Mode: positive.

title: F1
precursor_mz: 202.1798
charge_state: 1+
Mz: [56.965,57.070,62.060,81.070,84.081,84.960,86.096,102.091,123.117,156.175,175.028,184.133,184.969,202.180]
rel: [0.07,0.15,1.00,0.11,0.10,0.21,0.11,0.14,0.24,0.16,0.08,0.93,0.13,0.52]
assignment: [null,"C4H9+ (C7H15NO2 lost)","C2H8NO+ (C9H16O lost)","C6H9+ (C5H15NO2 lost)","C5H10N+ (C6H14O2 lost)",null,"C5H12N+ (C6H12O2 lost)","C5H12NO+ (C6H12O lost)","C9H15+ (C2H9NO2 lost)","C10H22N+ (CH2O2 lost)",null,null,null,"C11H24NO2+ precursor"]
Call: Ion C11H24NO2+, likely [M+H]+ of C11H23NO2; structure open. Elutes at 106 s.
Structure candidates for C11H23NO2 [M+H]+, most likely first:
  4-Hydroxy-1-(2-hydroxyethyl)-2,2,6,6-tetramethylpiperidine, CC1(C)CC(O)CC(C)(C)N1CCO, p=0.16
  N-(2-hydroxyethyl)nonanamide, CCCCCCCCC(=O)NCCO, p=0.07
  none of these, p=0.77

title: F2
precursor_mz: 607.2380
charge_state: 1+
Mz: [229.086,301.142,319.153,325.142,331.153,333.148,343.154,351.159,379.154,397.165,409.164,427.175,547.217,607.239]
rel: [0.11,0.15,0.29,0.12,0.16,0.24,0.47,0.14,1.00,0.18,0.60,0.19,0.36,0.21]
assignment: ["C14H13O3+","C18H21O4+","C18H23O5+","C20H21O4+","C19H23O5+","C22H21O3+","C20H23O5+","C22H23O4+","C23H23O5+","C23H25O6+","C24H25O6+ (C6H14O7 lost)","C24H27O7+ (C6H12O6 lost)","C28H35O11+ (C2H4O2 lost)","C30H39O13+ precursor"]
Call: Ion formula probably C30H39O13+. Elutes at 112 s.

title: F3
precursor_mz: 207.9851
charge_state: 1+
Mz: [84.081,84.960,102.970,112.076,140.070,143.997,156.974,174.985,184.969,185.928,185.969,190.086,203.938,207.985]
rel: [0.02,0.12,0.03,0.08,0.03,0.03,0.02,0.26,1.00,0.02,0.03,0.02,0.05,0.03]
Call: Likely inorganic or metal-containing ion. Elutes at 104 s.

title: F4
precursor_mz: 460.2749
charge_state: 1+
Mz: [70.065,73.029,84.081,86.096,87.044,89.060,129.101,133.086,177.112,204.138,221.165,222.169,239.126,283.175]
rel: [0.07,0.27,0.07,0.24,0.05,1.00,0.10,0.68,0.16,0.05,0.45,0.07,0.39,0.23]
assignment: [null,"C3H5O2+",null,null,"C4H7O2+","C4H9O2+",null,null,"C8H17O4+","C13H18NO+",null,null,null,"C12H27O7+ (C7H15NO4 lost)"]
Call: Ion formula C19H42NO11+; adduct and structure open. This scan alone may not settle the call. Elutes at 104 s.

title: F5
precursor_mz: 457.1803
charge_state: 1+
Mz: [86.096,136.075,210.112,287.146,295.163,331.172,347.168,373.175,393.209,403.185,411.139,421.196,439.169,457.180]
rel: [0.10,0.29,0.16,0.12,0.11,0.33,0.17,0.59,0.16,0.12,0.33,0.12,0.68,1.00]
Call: Mass differences fit H2O to 439.169, C2H6O to 411.139. Small ions: 136.075 C8H10NO+, 86.096 C5H12N+. Often a marker: 136.075 (tyrosine immonium), 86.096 (leucine or isoleucine immonium); isomers are possible. No formula scored well. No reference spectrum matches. Elutes at 107 s.

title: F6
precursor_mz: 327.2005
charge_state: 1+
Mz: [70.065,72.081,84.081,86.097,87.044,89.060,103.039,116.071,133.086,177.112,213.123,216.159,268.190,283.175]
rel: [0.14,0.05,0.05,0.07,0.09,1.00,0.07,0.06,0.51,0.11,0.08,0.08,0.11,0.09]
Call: Small ions: 116.071 C5H10NO2+, 103.039 C4H7O3+, 89.060 C4H9O2+, 87.044 C4H7O2+, 86.097 C5H12N+, 84.081 C5H10N+, 72.081 C4H10N+, 70.065 C4H8N+. Often a marker: 89.060 (polyethylene glycol unit); isomers are possible. No formula scored well. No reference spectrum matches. Elutes at 109 s.

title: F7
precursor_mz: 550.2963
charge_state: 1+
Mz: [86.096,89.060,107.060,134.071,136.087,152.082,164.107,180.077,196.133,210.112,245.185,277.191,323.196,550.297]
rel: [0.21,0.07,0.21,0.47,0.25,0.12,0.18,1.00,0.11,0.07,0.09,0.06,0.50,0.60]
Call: Ranked ion formulas (unconfirmed): C24H44N3O11+, score 0.81. If right, neutral C24H43N3O11, [M+H]+. If C24H44N3O11+: fragments: 323.196 C17H27N2O4+, 277.191 C16H25N2O2+, 245.185 C12H25N2O3+, 210.112 C11H16NO3+, 196.133 C11H18NO2+, 180.077 C8H10N3O2+, 164.107 C10H14NO+, 152.082 C7H10N3O+, 136.087 C7H10N3+, 134.071 C7H8N3+, 107.060 C6H7N2+, 89.060 C4H9O2+, 86.096 C5H12N+. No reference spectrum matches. Elutes at 113 s.

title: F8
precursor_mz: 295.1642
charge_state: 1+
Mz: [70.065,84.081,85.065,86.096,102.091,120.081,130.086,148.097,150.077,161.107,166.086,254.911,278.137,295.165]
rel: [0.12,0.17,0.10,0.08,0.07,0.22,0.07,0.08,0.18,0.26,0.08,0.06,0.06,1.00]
assignment: ["C4H8N+","C5H10N+","C5H9O+","C5H12N+","C5H12NO+ (C10H11NO3 lost)","C8H10N+ (C7H13NO4 lost)","C6H12NO2+ (C9H11NO2 lost)","C6H14NO3+ (C9H9NO lost)",null,"C10H13N2+ (C5H10O4 lost)","C9H12NO2+ (C6H11NO2 lost)",null,"C15H20NO4+ (NH3 lost)","C15H23N2O4+ precursor"]
Call: Ion formula probably C15H23N2O4+. Elutes at 107 s.
Structure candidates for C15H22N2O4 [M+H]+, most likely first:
  CC(O)C(C)C(N)C(=O)NC(Cc1ccccc1)C(=O)O, p=0.14
  COCCCC(N)C(=O)NC(Cc1ccccc1)C(=O)O, p=0.04
  none of these, p=0.82

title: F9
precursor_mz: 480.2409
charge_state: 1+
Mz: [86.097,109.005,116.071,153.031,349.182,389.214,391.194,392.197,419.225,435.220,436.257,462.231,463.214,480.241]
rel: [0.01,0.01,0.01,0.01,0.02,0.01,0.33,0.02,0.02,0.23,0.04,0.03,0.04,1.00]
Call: Mass differences fit NH3 to 463.214, CH3NO to 435.220. No formula scored well. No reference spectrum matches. Elutes at 113 s.

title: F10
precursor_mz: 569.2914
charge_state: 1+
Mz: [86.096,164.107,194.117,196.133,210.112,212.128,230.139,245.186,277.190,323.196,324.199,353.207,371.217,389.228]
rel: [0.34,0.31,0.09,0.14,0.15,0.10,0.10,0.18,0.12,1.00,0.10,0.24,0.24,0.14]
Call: Mass differences fit C6H12O6 to 389.228, C12H20O10 to 245.186. Small ions: 164.107 C10H14NO+, 86.096 C5H12N+. Often a marker: 86.096 (leucine or isoleucine immonium); isomers are possible. No formula scored well. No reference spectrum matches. Elutes at 110 s.

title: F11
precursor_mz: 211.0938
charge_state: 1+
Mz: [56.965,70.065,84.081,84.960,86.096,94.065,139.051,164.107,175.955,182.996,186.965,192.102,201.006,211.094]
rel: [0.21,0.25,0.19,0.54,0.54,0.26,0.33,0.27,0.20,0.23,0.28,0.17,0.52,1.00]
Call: Small ions: 94.065 C6H8N+, 70.065 C4H8N+. Often a marker: 70.065 (proline immonium); isomers are possible. No formula scored well. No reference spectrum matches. Elutes at 109 s.

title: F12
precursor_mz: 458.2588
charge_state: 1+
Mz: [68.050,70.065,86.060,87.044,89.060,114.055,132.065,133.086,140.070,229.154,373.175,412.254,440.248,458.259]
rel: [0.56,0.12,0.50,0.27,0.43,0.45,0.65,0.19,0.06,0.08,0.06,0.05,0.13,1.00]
assignment: ["C4H6N+","C4H8N+","C4H8NO+","C4H7O2+","C4H9O2+","C5H8NO2+","C5H10NO3+",null,"C7H10NO2+",null,null,"C18H38NO9+ (CH2O2 lost)","C19H38NO10+ (H2O lost)","C19H40NO11+ precursor"]
Call: Ion formula probably C19H40NO11+. Class: Carboxylic acids and derivatives. This scan alone may not settle the call. Elutes at 112 s.

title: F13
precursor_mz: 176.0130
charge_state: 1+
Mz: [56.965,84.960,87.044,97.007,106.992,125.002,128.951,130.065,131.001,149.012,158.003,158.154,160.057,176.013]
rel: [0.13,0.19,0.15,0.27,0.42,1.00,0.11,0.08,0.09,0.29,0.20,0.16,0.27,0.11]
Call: Reads as calcium adduct ion (CaC6H6N3O+). Elutes at 108 s.

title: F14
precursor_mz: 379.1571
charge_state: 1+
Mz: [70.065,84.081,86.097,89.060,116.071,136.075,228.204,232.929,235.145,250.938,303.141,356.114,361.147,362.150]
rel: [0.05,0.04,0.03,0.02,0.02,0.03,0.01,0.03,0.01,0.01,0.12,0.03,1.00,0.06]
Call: Mass differences fit H2O to 361.147. No formula scored well. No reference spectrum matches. Elutes at 106 s.

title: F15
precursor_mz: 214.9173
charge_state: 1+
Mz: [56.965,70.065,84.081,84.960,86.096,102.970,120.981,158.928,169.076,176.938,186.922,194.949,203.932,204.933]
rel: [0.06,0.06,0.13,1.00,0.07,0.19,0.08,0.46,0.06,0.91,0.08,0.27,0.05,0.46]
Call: Likely inorganic or metal-containing ion. Elutes at 107 s.

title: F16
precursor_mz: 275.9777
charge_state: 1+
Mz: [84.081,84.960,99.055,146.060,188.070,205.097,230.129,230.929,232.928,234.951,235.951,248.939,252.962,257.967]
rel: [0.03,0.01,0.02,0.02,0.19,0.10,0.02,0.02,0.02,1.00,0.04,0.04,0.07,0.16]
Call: Likely inorganic or metal-containing ion. Elutes at 106 s.

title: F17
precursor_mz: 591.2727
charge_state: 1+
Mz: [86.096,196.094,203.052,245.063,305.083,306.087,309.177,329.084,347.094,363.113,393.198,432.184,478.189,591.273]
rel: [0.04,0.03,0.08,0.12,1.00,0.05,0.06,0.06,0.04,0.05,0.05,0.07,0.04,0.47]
assignment: [null,null,"C6H12NaO6+","C8H14NaO7+",null,null,"C14H26N2NaO4+",null,null,"C11H23O13+","C18H30N2NaO6+ (C6H14O7 lost)",null,null,"C24H44N2NaO13+ precursor"]
Call: Ion formula probably C24H44N2NaO13+. Elutes at 112 s.

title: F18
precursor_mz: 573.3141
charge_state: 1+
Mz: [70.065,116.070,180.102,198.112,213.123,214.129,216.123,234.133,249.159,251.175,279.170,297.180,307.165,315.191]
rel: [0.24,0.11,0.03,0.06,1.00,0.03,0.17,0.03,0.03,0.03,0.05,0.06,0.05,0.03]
assignment: ["C4H8N+","C5H10NO2+",null,"C10H16NO3+","C10H17N2O3+",null,"C10H18NO4+",null,null,null,"C15H23N2O3+","C15H25N2O4+","C16H23N2O4+",null]
Call: Ion C26H45N4O10+, likely [M+H]+ of C26H44N4O10; structure open. Elutes at 107 s.

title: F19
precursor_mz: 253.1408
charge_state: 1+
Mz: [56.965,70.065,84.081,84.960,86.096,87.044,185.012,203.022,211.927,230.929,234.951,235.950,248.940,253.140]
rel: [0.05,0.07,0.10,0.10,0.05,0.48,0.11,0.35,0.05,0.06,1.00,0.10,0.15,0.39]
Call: Ion formula probably C12H22NaO4+. The call may need more than this one scan. Elutes at 103 s.

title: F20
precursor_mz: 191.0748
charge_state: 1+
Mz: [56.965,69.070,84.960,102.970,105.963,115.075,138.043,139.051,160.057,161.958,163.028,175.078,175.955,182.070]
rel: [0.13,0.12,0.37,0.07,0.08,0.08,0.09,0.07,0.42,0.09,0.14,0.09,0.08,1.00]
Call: Small ions: 115.075 C6H11O2+, 69.070 C5H9+. No formula scored well. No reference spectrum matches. Elutes at 109 s.

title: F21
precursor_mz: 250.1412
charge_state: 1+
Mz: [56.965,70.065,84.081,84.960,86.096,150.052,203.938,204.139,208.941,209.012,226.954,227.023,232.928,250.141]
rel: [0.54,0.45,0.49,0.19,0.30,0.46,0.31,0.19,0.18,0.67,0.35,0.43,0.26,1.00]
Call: Ion formula C12H21NNaO3+; adduct and structure open. Another ion of the same compound would help confirm this. Elutes at 113 s.

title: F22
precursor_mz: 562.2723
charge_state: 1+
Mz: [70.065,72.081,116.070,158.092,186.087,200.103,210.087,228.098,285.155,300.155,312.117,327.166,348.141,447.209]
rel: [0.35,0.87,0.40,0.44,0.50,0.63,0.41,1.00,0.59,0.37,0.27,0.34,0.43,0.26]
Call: Small ions: 158.092 C6H12N3O2+, 116.070 C5H10NO2+, 72.081 C4H10N+, 70.065 C4H8N+. Often a marker: 70.065 (proline immonium); isomers are possible. Ranked ion formulas (unconfirmed): C23H40N5O11+, score 0.11. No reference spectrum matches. Elutes at 110 s.

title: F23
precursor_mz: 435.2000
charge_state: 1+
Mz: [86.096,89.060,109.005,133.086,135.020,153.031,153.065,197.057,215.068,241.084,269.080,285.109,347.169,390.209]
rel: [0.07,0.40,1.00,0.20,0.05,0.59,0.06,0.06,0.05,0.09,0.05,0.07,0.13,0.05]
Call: Ion formula probably C23H31O8+. The call may need more than this one scan. Much of the strong signal is not assigned to this ion. Elutes at 111 s.

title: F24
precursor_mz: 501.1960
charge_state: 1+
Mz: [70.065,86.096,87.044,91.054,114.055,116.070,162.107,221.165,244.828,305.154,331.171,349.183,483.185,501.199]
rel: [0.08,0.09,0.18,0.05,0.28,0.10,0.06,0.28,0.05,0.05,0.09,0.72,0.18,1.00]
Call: Mass differences fit H2O to 483.185. Small ions: 116.070 C5H10NO2+, 114.055 C5H8NO2+, 91.054 C7H7+, 87.044 C4H7O2+, 86.096 C5H12N+, 70.065 C4H8N+. No formula scored well. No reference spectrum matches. Elutes at 103 s.

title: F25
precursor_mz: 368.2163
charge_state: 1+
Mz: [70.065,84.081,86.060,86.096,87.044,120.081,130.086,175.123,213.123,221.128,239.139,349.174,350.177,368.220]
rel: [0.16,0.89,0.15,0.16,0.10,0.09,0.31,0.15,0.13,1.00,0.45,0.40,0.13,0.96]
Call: Small ions: 130.086 C6H12NO2+, 120.081 C8H10N+, 87.044 C4H7O2+, 86.096 C5H12N+, 86.060 C4H8NO+, 84.081 C5H10N+, 70.065 C4H8N+. Often a marker: 86.096 (leucine or isoleucine immonium), 84.081 (lysine or pipecolate immonium), 70.065 (proline immonium); isomers are possible. No formula scored well. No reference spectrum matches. Elutes at 109 s.

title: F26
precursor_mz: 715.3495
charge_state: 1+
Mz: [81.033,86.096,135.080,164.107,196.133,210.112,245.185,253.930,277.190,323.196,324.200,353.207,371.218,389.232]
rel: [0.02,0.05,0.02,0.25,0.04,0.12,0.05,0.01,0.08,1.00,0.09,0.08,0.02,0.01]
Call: Small ions: 164.107 C10H14NO+. Ranked ion formulas (unconfirmed): C30H55N2O17+, score 0.22. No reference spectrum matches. Elutes at 111 s.

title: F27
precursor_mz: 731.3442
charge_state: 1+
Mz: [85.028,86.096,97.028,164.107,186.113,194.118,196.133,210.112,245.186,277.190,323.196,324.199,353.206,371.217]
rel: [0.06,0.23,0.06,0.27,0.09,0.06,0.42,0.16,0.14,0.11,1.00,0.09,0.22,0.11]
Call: Small ions: 164.107 C10H14NO+, 97.028 C5H5O2+, 86.096 C5H12N+, 85.028 C4H5O2+. Often a marker: 86.096 (leucine or isoleucine immonium); isomers are possible. No formula scored well. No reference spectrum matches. Elutes at 108 s.

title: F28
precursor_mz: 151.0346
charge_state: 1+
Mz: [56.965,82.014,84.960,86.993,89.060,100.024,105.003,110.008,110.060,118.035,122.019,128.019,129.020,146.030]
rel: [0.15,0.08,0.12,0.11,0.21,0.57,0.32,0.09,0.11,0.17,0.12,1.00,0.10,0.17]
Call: Reads as magnesium adduct ion (MgC5H7N2O2+). This scan alone may not settle the call. Elutes at 111 s.

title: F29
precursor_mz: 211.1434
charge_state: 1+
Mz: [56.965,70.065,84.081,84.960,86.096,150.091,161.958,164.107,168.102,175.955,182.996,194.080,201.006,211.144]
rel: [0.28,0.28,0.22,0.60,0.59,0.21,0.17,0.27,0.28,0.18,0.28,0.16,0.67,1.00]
assignment: [null,"C4H8N+ (C7H11NO2 lost)","C5H10N+ (C6H9NO2 lost)",null,"C5H12N+ (C6H7NO2 lost)","C9H12NO+ (C2H7NO lost)",null,"C10H14NO+ (CH5NO lost)","C9H14NO2+ (C2H5N lost)",null,null,null,null,"C11H19N2O2+ precursor"]
Call: Ion C11H19N2O2+, likely [M+NH4]+ of C11H15NO2; structure open. Elutes at 103 s.

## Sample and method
Source: Homo sapiens
Acquired on: Q Exactive
Study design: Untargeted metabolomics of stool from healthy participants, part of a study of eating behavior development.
Clinical group: healthy
Material: stool
Extract: ethanol-water (9:1)
Method: C18 RP-UHPLC, Q Exactive, positive mode
Data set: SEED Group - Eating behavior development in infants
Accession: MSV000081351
